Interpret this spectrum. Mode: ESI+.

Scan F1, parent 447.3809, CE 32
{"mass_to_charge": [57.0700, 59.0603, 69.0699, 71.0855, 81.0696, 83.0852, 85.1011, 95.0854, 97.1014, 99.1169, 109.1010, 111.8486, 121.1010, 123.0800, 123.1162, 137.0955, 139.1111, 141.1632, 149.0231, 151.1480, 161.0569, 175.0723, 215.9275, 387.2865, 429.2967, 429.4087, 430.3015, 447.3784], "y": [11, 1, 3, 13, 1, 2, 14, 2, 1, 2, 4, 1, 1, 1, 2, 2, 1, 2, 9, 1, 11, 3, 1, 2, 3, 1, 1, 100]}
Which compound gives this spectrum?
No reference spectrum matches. Tentative formulas, best first: C27H52NaO3+ (score 0.21, explains 86%). Small ions: 151.1480 C11H19+, 141.1632 C10H21+, 109.1010 C8H13+, 99.1169 C7H15+, 97.1014 C7H13+, 95.0854 C7H11+, 85.1011 C6H13+, 83.0852 C6H11+, 81.0696 C6H9+, 71.0855 C5H11+, 69.0699 C5H9+, 59.0603 C2H7N2+, 57.0700 C4H9+. The spectrum may be mixed. RT 6.9 min.

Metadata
Source: Mus musculus
Mass spectrometer: Thermo Q Exactive HF hybrid Orbitrap
Sample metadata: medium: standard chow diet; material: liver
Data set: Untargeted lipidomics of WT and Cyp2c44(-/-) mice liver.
